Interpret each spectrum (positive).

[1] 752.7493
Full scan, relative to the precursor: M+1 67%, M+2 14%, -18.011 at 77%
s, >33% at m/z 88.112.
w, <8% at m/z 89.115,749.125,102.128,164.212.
Best ion formula, uncertain: C48H98NO4+. Confidence 0.65. RT 1233 s. Collision energy 30.

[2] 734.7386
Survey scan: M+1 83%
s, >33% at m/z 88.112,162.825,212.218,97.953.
Best ion formula, uncertain: C48H96NO3+. This ion alone may not settle the call. Some main peaks are unassigned, so the spectrum may be mixed. RT 1232 s. Collision energy 30.

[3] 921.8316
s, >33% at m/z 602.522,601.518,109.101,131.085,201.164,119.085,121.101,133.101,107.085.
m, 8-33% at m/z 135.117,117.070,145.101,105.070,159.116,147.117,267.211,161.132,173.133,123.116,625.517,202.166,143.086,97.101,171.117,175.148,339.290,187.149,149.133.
Best ion formula, uncertain: C57H110NO7+. What was isolated is the M+1 isotope of that ion. Confidence 0.77. The spectrum may be mixed. RT 1233 s. Collision energy 30.

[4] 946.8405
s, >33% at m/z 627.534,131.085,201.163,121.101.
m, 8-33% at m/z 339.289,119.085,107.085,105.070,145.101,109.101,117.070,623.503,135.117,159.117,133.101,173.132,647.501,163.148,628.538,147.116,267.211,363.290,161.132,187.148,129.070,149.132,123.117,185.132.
Small ions: 173.132 C13H17+, 163.148 C12H19+, 161.132 C12H17+, 159.117 C12H15+, 149.132 C11H17+, 147.116 C11H15+, 145.101 C11H13+, 135.117 C10H15+, 133.101 C10H13+, 131.085 C10H11+, 129.070 C10H9+, 123.117 C9H15+, 121.101 C9H13+, 119.085 C9H11+, 117.070 C9H9+, 109.101 C8H13+, 107.085 C8H11+, 105.070 C8H9+. No formula scored well. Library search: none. The spectrum may be mixed. RT 1232 s. Collision energy 30.

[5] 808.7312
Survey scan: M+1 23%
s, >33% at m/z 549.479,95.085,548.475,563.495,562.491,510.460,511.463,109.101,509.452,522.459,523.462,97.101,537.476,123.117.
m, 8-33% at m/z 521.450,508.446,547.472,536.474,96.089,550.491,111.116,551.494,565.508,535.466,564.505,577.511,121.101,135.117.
Small ions: 135.117 C10H15+, 123.117 C9H15+, 121.101 C9H13+, 111.116 C8H15+, 109.101 C8H13+, 97.101 C7H13+, 95.085 C7H11+. No formula scored well. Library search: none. RT 1233 s. Collision energy 30.

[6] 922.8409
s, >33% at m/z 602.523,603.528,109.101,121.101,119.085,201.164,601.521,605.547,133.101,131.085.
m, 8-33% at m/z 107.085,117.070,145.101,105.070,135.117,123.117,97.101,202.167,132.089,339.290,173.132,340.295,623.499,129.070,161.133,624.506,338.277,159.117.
Small ions: 173.132 C13H17+, 145.101 C11H13+, 135.117 C10H15+, 133.101 C10H13+, 131.085 C10H11+, 123.117 C9H15+, 121.101 C9H13+, 119.085 C9H11+, 117.070 C9H9+, 109.101 C8H13+, 107.085 C8H11+, 105.070 C8H9+, 97.101 C7H13+. No formula scored well. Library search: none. The spectrum may be mixed. RT 1231 s. Collision energy 30.

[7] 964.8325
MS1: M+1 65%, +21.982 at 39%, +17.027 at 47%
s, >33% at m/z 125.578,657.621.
Best ion formula, uncertain: C62H110NO6+. This scan alone may not settle the call. RT 1232 s. Collision energy 30.

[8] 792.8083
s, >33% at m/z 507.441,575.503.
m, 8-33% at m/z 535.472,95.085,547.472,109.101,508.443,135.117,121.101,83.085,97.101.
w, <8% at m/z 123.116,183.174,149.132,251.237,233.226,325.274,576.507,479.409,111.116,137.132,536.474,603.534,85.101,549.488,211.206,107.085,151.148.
Small ions: 149.132 C11H17+, 135.117 C10H15+, 123.116 C9H15+, 121.101 C9H13+, 109.101 C8H13+, 97.101 C7H13+, 95.085 C7H11+, 83.085 C6H11+. No formula scored well. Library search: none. The spectrum may be mixed. RT 1233 s. Collision energy 30.

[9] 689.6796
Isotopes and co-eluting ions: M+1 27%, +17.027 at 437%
s, >33% at m/z 95.085 [C7H11+],109.101 [C8H13+],83.085 [C6H11+],97.101 [C7H13+],81.070 [C6H9+],123.116 [C9H15+],111.117 [C8H15+].
m, 8-33% at m/z 137.132 [C10H17+],85.101 [C6H13+],389.414 [C28H53+],125.132 [C9H17+],151.148 [C11H19+],265.252 [C18H33O+],247.242 [C18H31+],165.163 [C12H21+].
w, <8% at m/z 149.133 [C11H17+],135.117 [C10H15+],407.425 [C28H55O+],121.101 [C9H13+],177.164 [C13H21+],179.180 [C13H23+],163.148 [C12H19+],133.086,139.148 [C10H19+],167.143 [C11H19O+],193.195 [C14H25+],139.112,110.105.
Best ion formula, uncertain: C46H89O3+. RT 1232 s. Collision energy 30.

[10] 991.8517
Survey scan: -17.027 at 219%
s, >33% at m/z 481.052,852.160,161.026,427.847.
Best ion formula, uncertain: C64H112NO6+. What was isolated is the M+1 isotope of that ion. RT 1232 s. Collision energy 30.

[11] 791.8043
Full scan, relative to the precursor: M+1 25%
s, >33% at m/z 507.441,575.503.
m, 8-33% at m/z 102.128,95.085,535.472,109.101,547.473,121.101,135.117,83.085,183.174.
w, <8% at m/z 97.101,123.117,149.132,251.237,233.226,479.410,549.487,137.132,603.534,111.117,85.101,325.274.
Small ions: 149.132 C11H17+, 135.117 C10H15+, 123.117 C9H15+, 121.101 C9H13+, 109.101 C8H13+, 102.128 C6H16N+, 97.101 C7H13+, 95.085 C7H11+, 83.085 C6H11+. No formula scored well. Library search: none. RT 1232 s. Collision energy 30.

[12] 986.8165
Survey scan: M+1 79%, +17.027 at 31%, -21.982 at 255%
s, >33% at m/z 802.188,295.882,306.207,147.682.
Best ion formula, uncertain: C64H108NO6+. This scan alone may not settle the call. Some main peaks are unassigned, so the spectrum may be mixed. RT 1232 s. Collision energy 30.

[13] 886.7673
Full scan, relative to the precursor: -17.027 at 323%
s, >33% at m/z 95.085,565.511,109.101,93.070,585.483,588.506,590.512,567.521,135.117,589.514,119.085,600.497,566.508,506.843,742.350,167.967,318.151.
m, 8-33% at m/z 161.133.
Best ion formula, uncertain: C56H102NO6+. What was isolated is the M+2 isotope of that ion. Confidence 0.51. RT 1232 s. Collision energy 30.

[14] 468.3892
s, >33% at m/z 89.060,133.086,88.112,283.175 [C12H27O7+],177.113.
m, 8-33% at m/z 401.083,54.030,286.345,345.742,226.794,128.852,397.341.
Best ion formula, uncertain: C24H54NO7+. This scan alone may not settle the call. Confidence 0.70. RT 1231 s. Collision energy 30.

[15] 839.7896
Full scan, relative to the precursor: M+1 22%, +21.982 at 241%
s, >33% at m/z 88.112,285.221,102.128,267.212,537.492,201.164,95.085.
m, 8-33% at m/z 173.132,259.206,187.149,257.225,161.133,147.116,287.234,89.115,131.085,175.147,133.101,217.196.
Best ion formula, uncertain: C52H104NO6+. What was isolated is the M+1 isotope of that ion. Confidence 0.78. RT 1232 s. Collision energy 30.

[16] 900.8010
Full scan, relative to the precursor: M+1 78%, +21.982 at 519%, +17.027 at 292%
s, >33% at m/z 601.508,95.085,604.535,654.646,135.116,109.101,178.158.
The ion is C57H106NO6+. RT 1232 s. Collision energy 30.

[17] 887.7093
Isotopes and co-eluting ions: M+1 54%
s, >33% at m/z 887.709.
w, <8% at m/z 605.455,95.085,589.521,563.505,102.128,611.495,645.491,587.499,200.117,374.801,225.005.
Best ion formula, uncertain: C56H96NaO6+. This scan alone may not settle the call. RT 1232 s. Collision energy 30.

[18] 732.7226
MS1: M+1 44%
s, >33% at m/z 89.060,95.085 [C7H11+],83.085 [C6H11+],109.101 [C8H13+].
m, 8-33% at m/z 111.117 [C8H15+],81.070 [C6H9+],97.102 [C7H13+],413.971,133.086,520.628.
Best ion formula, uncertain: C48H94NO3+. This ion alone may not settle the call. Confidence 0.68. RT 1232 s. Collision energy 30.

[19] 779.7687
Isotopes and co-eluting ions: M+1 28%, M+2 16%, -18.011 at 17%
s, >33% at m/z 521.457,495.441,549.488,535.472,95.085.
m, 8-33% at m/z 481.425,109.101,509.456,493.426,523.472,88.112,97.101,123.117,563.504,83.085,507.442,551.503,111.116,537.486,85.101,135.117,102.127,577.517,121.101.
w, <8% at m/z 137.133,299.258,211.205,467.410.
Best ion formula, uncertain: C50H100NO4+. What was isolated is the M+1 isotope of that ion. Confidence 0.73. RT 1232 s. Collision energy 30.

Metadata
Source: Caenorhabditis elegans
MS platform: Thermo Orbitrap ID-X Tribrid
This injection: genotype: wild type; medium: NGM plates with OP50, 51 mM NaCl; method: positive mode lipidomics, C18; time: day 1 adult; material: whole worms (day 1 adults); chromatography: Reversed phase; Thermo Accucore Vanquish C18+ UHPLC (100 x 2.1mm, 1.5um)
Project: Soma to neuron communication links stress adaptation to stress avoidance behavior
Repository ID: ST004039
